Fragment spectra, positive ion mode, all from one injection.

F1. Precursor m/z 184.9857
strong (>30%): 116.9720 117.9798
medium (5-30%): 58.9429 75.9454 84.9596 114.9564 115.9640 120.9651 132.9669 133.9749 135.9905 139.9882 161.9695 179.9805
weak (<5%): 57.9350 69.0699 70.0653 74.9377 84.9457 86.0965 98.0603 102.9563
Likely inorganic or metal-containing ion. Confidence 0.80. It comes off at 381 s.

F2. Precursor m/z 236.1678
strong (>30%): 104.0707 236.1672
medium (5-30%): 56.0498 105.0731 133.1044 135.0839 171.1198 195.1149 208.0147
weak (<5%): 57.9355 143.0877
Formula candidates: C11H26NO2S+, score 0.81. Top candidate: [M+H]+ of C11H25NO2S. If C11H26NO2S+: peaks explained: 171.1198 C10H19S+, 135.0839 C6H15OS+, 133.1044 C7H17S+, 104.0707 C4H10NO2+, 56.0498 C3H6N+. It comes off at 381 s.

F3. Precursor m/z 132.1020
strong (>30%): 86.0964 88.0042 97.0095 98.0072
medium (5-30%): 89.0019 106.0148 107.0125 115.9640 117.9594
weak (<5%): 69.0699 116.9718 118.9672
Ion C6H14NO2+, likely [M+H]+ of C6H13NO2; structure open. Much of the strong signal is not assigned to this ion. It comes off at 382 s.

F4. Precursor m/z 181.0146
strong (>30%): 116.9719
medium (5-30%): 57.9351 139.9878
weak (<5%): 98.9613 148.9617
Likely inorganic or metal-containing ion. Confidence 0.80. It comes off at 382 s.

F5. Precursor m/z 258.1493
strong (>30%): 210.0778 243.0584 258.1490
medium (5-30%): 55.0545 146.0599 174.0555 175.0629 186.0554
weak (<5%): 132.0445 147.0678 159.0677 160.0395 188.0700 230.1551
Composition C16H20NO2+; not identified further. This scan alone may not settle the call. It comes off at 382 s.

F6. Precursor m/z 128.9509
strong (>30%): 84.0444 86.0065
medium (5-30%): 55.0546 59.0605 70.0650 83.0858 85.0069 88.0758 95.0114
Unknown. It comes off at 382 s.

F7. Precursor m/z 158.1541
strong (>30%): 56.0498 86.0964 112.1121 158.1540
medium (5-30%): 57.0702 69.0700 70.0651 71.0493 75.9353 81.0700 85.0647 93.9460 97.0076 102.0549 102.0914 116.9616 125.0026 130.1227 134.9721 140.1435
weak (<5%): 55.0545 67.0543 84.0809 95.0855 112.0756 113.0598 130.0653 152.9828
Ion C9H20NO+, likely [M+H]+ of C9H19NO; structure open. Confidence 0.85. It comes off at 382 s.
Annotated peaks: 158.1540 C9H20NO+ precursor; 140.1435 C9H18N+ (loss of H2O); 130.1227 C7H16NO+ (loss of C2H4); 112.1121 C7H14N+ (loss of C2H6O); 102.0914 C5H12NO+ (loss of C4H8); 95.0855 C7H11+ (loss of C2H9NO); 86.0964 C5H12N+ (loss of C4H8O); 85.0647 C5H9O+ (loss of C4H11N); 84.0809 C5H10N+ (loss of C4H10O); 81.0700 C6H9+ (loss of C3H11NO); 71.0493 C4H7O+ (loss of C5H13N); 70.0651 C4H8N+ (loss of C5H12O); 69.0700 C5H9+ (loss of C4H11NO); 67.0543 C5H7+ (loss of C4H13NO); 57.0702 C4H9+; 56.0498 C3H6N+

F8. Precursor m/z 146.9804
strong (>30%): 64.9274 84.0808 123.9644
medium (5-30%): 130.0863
Likely inorganic or metal-containing ion. Confidence 0.80. It comes off at 382 s.

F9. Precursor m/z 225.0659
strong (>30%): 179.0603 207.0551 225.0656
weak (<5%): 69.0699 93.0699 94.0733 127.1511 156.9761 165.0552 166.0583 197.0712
Likely phenazine-1-carboxylic acid, O=C(O)c1cccc2nc3ccccc3nc12 (C13H8N2O2, [M+H]+). Confidence 0.88. It comes off at 383 s.
Ranked candidates for C13H8N2O2 [M+H]+: phenazine-1-carboxylic acid, O=C(O)c1cccc2nc3ccccc3nc12 0.88; something else 0.12
Annotated peaks: 225.0656 C13H9N2O2+ precursor; 207.0551 C13H7N2O+ (loss of H2O); 197.0712 C12H9N2O+ (loss of CO); 179.0603 C12H7N2+ (loss of CH2O2)

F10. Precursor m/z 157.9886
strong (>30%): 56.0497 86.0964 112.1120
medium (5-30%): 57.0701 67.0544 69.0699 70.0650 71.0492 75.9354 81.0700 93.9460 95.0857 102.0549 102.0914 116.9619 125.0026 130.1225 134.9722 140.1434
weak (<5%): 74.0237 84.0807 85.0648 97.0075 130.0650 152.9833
No annotation. It comes off at 383 s.

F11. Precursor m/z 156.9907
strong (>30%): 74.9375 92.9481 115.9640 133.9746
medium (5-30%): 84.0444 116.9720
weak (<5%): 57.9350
Likely inorganic or metal-containing ion. Confidence 0.80. It comes off at 384 s.

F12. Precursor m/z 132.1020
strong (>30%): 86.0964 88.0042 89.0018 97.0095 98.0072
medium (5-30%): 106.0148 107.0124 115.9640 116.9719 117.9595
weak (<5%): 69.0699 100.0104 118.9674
[M+H]+ of C6H13NO2; a weak lead is Leucine, CC(C)CC(N)C(=O)O or something close to it. Much of the strong signal is not assigned to this ion. It comes off at 387 s.

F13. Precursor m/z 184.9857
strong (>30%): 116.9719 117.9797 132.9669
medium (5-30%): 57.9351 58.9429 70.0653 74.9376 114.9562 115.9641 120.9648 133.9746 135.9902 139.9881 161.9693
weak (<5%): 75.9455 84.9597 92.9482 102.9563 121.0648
Likely inorganic or metal-containing ion. Confidence 0.80. It comes off at 388 s.

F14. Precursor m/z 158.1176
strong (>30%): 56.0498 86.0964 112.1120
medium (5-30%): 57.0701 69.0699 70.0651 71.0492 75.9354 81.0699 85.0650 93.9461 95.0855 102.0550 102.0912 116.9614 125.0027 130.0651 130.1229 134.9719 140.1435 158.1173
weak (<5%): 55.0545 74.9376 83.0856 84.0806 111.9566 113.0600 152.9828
Ion C8H16NO2+, likely [M+H]+ of C8H15NO2; structure open. Likely class: Carboxylic acids and derivatives. Confidence 0.80. It comes off at 388 s.
Annotated peaks: 158.1173 C8H16NO2+ precursor; 130.1229 C7H16NO+ (loss of CO); 113.0600 C6H9O2+ (loss of C2H7N); 112.1120 C7H14N+ (loss of CH2O2); 102.0912 C5H12NO+ (loss of C3H4O); 102.0550 C4H8NO2+ (loss of C4H8); 95.0855 C7H11+ (loss of CH5NO2); 86.0964 C5H12N+ (loss of C3H4O2); 85.0650 C5H9O+ (loss of C3H7NO); 83.0856 C6H11+ (loss of C2H5NO2); 81.0699 C6H9+ (loss of C2H7NO2); 71.0492 C4H7O+ (loss of C4H9NO); 70.0651 C4H8N+ (loss of C4H8O2); 69.0699 C5H9+ (loss of C3H7NO2); 57.0701 C4H9+; 56.0498 C3H6N+

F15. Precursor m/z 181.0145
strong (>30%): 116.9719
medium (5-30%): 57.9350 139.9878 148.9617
Likely inorganic or metal-containing ion. Confidence 0.80. It comes off at 388 s.

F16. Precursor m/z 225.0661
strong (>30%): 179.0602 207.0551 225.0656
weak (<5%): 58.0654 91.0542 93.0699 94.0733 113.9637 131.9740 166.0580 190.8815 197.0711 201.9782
Likely phenazine-1-carboxylic acid, O=C(O)c1cccc2nc3ccccc3nc12 (C13H8N2O2, [M+H]+). Likely class: Diazanaphthalenes. Confidence 0.88. It comes off at 389 s.
Ranked candidates for C13H8N2O2 [M+H]+: phenazine-1-carboxylic acid, O=C(O)c1cccc2nc3ccccc3nc12 0.88; something else 0.12
Annotated peaks: 225.0656 C13H9N2O2+ precursor; 207.0551 C13H7N2O+ (loss of H2O); 197.0711 C12H9N2O+ (loss of CO); 179.0602 C12H7N2+ (loss of CH2O2)

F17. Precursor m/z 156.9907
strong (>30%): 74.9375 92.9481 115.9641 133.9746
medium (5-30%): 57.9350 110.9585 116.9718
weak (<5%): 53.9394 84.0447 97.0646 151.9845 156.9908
Likely inorganic or metal-containing ion. Confidence 0.80. It comes off at 390 s.

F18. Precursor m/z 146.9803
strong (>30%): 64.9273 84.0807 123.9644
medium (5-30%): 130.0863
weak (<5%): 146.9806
Likely inorganic or metal-containing ion. Confidence 0.80. It comes off at 391 s.

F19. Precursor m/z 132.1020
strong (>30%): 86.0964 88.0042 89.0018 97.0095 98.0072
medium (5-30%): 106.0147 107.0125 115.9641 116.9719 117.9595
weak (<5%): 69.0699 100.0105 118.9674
[M+H]+ of C6H13NO2; a weak lead is Leucine, CC(C)CC(N)C(=O)O or something close to it. Much of the strong signal is not assigned to this ion. It comes off at 393 s.

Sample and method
Organism or sample type: Pseudomonas aeruginosa
Instrument: Q Exactive
Material: culture
Strain: isolate VVP3
Health: cystic fibrosis clinical isolate
Medium: Lysogeny Broth (LB)
Extract: methanol
Title: P aeruginosa specialized metabolome
Tags: cystic fibrosis, pseudomonas
MassIVE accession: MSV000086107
